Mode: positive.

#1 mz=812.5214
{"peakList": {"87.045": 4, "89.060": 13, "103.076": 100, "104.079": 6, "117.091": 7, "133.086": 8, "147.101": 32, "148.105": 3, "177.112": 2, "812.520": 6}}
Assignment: Tentatively COCCOCCOCCOCCOCCOCCOCCOCCOCCOCCOCCOCCOCCOCCOCCOCCOCCOC (C36H74O18, [M+NH4]+). Class: Organooxygen compounds. (p = 0.58). Retention time: 3.5 min.
Annotated peaks: 89.060 C4H9O2+; 103.076 C5H11O2+; 117.091 C6H13O2+; 147.101 C7H15O3+; 812.520 precursor
Chance of each structure for C36H74O18 [M+NH4]+: COCCOCCOCCOCCOCCOCCOCCOCCOCCOCCOCCOCCOCCOCCOCCOCCOCCOC (0.58); COCCOCCOCCOCCOCCOCC(COCCOCCOCCOCCOCCOC)OCCOCCOCCOCCOCCOC (0.05); something else (0.37)

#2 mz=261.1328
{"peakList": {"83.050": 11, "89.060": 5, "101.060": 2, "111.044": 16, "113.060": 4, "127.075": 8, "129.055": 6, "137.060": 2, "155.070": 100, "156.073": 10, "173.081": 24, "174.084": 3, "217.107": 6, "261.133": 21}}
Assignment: Ion formula probably C12H21O6+. May be an in-source fragment. (p = 0.87). Retention time: 3.5 min.
Annotated peaks: 83.050 C5H7O+; 89.060 C4H9O2+; 111.044 C6H7O2+; 113.060 C6H9O2+; 127.075 C7H11O2+; 129.055 C6H9O3+; 173.081 C8H13O4+ (loss of C4H8O2); 217.107 C10H17O5+ (loss of C2H4O); 261.133 precursor

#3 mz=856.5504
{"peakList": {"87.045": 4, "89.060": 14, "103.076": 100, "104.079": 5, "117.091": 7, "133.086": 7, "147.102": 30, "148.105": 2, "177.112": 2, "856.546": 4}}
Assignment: Tentatively COCCOCCOCCOCCOCCOCCOCCOCCOCCOCCOCCOCCOCCOCCOCCOCCOCCOCCOC (C38H78O19, [M+NH4]+). Class: Organooxygen compounds. (p = 0.66). Retention time: 3.5 min.
Annotated peaks: 87.045 C4H7O2+; 89.060 C4H9O2+; 103.076 C5H11O2+; 117.091 C6H13O2+; 147.102 C7H15O3+; 856.546 precursor
Chance of each structure for C38H78O19 [M+NH4]+: COCCOCCOCCOCCOCCOCCOCCOCCOCCOCCOCCOCCOCCOCCOCCOCCOCCOCCOC (0.66); something else (0.34)

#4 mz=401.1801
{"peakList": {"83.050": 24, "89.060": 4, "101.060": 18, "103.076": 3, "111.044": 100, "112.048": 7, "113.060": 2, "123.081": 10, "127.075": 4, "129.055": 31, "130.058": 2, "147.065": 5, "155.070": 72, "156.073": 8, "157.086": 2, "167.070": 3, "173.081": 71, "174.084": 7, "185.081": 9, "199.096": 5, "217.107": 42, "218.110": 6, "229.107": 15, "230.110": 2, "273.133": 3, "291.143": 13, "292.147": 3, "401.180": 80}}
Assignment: Likely magnesium adduct ion: MgC13H33N2O8S+. (p = 0.63). Retention time: 3.5 min.

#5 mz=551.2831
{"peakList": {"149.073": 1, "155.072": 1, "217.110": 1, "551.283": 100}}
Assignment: Ion C24H48KO11+, likely [M+K]+ of C24H48O11; structure open. Another ion of the same compound would help confirm this. (p = 0.84). Retention time: 3.5 min.
Annotated peaks: 149.073 C8H14K+; 217.110 C10H17O5+; 551.283 precursor

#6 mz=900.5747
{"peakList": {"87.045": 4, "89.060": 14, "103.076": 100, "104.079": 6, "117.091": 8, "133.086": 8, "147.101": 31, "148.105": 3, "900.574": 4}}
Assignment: Ion C40H86NO20+, likely [M+NH4]+ of C40H82O20; structure open. (p = 0.80). Retention time: 3.6 min.
Annotated peaks: 87.045 C4H7O2+; 89.060 C4H9O2+; 103.076 C5H11O2+; 117.091 C6H13O2+; 147.101 C7H15O3+; 900.574 precursor
Chance of each structure for C40H82O20 [M+NH4]+: COCCOCCOCCOCCOCCOCCOCCOCCOCCOCCOCCOCCOCCOCCOCCOCCOCCOCCOCCOC (in silico) (0.17); something else (0.83)

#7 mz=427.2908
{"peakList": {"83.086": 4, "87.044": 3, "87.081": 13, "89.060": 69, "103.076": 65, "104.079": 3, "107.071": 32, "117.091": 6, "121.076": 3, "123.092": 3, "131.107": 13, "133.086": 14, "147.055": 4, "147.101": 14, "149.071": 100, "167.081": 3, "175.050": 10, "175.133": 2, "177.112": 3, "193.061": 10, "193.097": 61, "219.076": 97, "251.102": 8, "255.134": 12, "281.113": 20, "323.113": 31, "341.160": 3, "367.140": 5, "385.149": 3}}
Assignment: Ion formula probably C20H43O9+. Some main peaks are unassigned, so the spectrum may be mixed. Retention time: 3.6 min.

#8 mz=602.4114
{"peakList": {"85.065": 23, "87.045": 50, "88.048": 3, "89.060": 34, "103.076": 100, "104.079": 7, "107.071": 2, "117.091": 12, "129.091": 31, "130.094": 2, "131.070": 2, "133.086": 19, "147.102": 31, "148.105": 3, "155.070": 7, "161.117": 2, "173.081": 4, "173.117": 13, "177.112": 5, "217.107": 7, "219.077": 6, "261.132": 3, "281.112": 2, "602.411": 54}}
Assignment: Ion formula probably C28H60NO12+. (p = 0.60). Retention time: 3.6 min.
Annotated peaks: 85.065 C5H9O+; 87.045 C4H7O2+; 89.060 C4H9O2+; 103.076 C5H11O2+; 117.091 C6H13O2+; 129.091 C7H13O2+; 147.102 C7H15O3+; 173.081 C8H13O4+; 173.117 C9H17O3+; 177.112 C8H17O4+; 217.107 C10H17O5+; 602.411 precursor
Chance of each structure for C28H56O12 [M+NH4]+: C=CCOCCOCCOCCOCCOCCOCCOCCOCCOCCOCCOCCOC(C)C (0.11); something else (0.89)

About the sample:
Organism or sample type: Homo sapiens
Acquired on: Q Exactive
Study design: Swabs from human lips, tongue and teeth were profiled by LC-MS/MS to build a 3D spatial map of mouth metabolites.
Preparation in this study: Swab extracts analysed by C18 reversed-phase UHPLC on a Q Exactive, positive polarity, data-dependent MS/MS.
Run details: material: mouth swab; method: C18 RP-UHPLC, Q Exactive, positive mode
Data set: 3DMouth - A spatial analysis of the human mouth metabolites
